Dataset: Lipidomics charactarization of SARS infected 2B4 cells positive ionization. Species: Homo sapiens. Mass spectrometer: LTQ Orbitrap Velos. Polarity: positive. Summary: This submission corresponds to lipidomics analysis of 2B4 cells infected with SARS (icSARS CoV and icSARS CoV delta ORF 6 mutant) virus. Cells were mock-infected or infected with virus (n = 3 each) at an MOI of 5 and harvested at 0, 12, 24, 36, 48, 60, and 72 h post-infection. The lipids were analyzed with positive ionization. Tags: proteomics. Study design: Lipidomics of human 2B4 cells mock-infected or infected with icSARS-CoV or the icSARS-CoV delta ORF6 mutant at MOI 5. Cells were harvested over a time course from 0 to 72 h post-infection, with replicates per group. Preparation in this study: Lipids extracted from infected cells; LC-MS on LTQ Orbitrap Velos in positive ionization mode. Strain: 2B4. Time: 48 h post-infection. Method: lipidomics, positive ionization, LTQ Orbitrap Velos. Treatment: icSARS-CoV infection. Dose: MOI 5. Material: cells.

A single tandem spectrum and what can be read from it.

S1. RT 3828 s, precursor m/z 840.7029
293.1670 | 4; 311.2121 | 9; 495.4518 | 100 [C35H59O+]; 496.2101 | 2; 567.4729 | 11 [C38H63O3+]; 595.4909 | 11 [C36H67O6+]; 623.5519 | 9; 655.5949 | 28; 677.6899 | 3; 780.6812 | 10 [C51H90NO4+]
781.6461 | 12; 805.7908 | 2; 823.0095 | 3; 823.7343 | 22
Identity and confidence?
Best ion formula, uncertain: C53H94NO6+.
